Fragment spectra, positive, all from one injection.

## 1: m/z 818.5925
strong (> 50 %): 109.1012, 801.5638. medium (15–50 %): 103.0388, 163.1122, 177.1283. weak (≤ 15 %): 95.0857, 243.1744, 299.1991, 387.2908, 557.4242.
Precursor loses NH3 to 801.5638. Low-mass fragments fit 163.1122 C11H15O+, 109.1012 C8H13+, 103.0388 C4H7O3+, 95.0857 C7H11+. No formula scored well. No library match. RT = 353 s

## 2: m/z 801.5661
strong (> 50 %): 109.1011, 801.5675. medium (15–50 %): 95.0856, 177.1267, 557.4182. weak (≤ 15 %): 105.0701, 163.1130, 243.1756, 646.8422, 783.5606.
Low-mass fragments fit 109.1011 C8H13+, 105.0701 C8H9+, 95.0856 C7H11+. No formula scored well. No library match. RT = 353 s

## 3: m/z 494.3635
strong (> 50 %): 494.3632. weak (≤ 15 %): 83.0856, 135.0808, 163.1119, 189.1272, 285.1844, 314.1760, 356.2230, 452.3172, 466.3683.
Ion C32H48NO3+, likely [M+H]+ of C32H47NO3; structure open. RT = 356 s.
Structure candidates, most likely first: CC1CCC(C(C)C)C(OC(=O)c2ccc(O)c(C(CCN(C(C)C)C(C)C)c3ccccc3)c2)C1 as [M+H]+, p=39%; CC(=O)OC1CCC2(C)C(CCC3(C)C2C(=O)C=C2C4C(C)C(C)CCC4(C)CCC23C)C1(C)C#N as [M+H]+, p=6%; COc1cc(C)c(C(C)(C)c2cc(C3CCCCC3)c(OC(C)=O)cc2C)cc1C1CCCCC1 as [M+NH4]+, p=4%; not listed, p=51%
Fragment ions: 494.3632: C32H48NO3+ (precursor); 466.3683: C31H48NO2+; 452.3172: C29H42NO3+; 356.2230: C22H30NO3+; 314.1760: C19H24NO3+; 285.1844: C19H25O2+; 189.1272: C13H17O+; 163.1119: C11H15O+; 135.0808: C9H11O+; 83.0856: C6H11+

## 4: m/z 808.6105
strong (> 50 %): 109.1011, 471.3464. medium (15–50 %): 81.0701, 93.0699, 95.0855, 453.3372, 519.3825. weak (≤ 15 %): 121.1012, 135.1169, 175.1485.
Low-mass fragments fit 135.1169 C10H15+, 121.1012 C9H13+, 109.1011 C8H13+, 95.0855 C7H11+, 93.0699 C7H9+, 81.0701 C6H9+. No formula scored well. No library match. RT = 369 s

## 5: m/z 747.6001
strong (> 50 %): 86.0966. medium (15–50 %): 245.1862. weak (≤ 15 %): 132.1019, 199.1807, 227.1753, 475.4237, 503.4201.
Low-mass fragments fit 86.0966 C5H12N+. Commonly read as 86.0966 (leucine or isoleucine immonium), though other structures fit. Candidate ion formulas, none certain: C41H84N2O7P+ (score 0.13, explains 84%). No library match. RT = 383 s

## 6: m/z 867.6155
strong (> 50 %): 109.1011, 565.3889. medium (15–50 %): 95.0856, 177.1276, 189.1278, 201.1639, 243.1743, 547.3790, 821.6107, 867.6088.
Precursor loses CH2O2 to 821.6107. Low-mass fragments fit 109.1011 C8H13+, 95.0856 C7H11+. No formula scored well. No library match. RT = 384 s

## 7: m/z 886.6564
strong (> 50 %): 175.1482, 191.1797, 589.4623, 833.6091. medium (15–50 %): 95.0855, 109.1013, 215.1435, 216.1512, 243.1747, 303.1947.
Low-mass fragments fit 109.1013 C8H13+, 95.0855 C7H11+. No formula scored well. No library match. RT = 389 s

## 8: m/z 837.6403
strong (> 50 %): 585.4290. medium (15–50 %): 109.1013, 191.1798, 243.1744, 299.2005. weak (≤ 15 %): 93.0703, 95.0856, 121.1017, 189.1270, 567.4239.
Low-mass fragments fit 121.1017 C9H13+, 109.1013 C8H13+, 95.0856 C7H11+, 93.0703 C7H9+. No formula scored well. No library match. RT = 392 s

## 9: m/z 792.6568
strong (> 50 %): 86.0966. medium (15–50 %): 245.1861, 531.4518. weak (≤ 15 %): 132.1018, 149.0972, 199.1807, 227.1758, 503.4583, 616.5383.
Ion formula probably C45H86N5O6+. This ion alone may not settle the call. RT = 411 s.
Fragment ions: 503.4583: C32H59N2O2+; 245.1861: C12H25N2O3+; 227.1758: C12H23N2O2+; 199.1807: C11H23N2O+; 86.0966: C5H12N+

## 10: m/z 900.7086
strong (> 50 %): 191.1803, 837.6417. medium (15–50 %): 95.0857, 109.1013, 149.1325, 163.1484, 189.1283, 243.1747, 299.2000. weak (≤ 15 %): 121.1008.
Ion formula probably C58H94NO6+. RT = 414 s.
Fragment ions: 837.6417: C56H85O5+; 299.2000: C20H27O2+; 243.1747: C17H23O+; 191.1803: C14H23+; 189.1283: C13H17O+; 163.1484: C12H19+; 149.1325: C11H17+; 121.1008: C9H13+; 109.1013: C8H13+; 95.0857: C7H11+

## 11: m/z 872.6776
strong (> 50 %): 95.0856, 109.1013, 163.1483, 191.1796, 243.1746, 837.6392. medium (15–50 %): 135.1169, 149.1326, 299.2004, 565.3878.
Precursor loses H2O + NH3 to 837.6392. Low-mass fragments fit 163.1483 C12H19+, 149.1326 C11H17+, 135.1169 C10H15+, 109.1013 C8H13+, 95.0856 C7H11+. No formula scored well. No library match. RT = 419 s

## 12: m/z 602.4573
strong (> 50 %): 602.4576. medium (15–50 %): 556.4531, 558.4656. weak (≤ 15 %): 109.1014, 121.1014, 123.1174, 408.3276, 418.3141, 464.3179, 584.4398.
Precursor loses CO2 to 558.4656, CH2O2 to 556.4531. Low-mass fragments fit 123.1174 C9H15+, 121.1014 C9H13+, 109.1014 C8H13+. No formula scored well. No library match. RT = 432 s

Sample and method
Listed for the study as a whole: Pseudomonas, Bacillus, Melon
Acquired on: Q Exactive
Run details: treatment: Pseudomonas 1606 and 3610 together; material: soil
Title: bacterized plants
Tags: Bacterized plants
Accession: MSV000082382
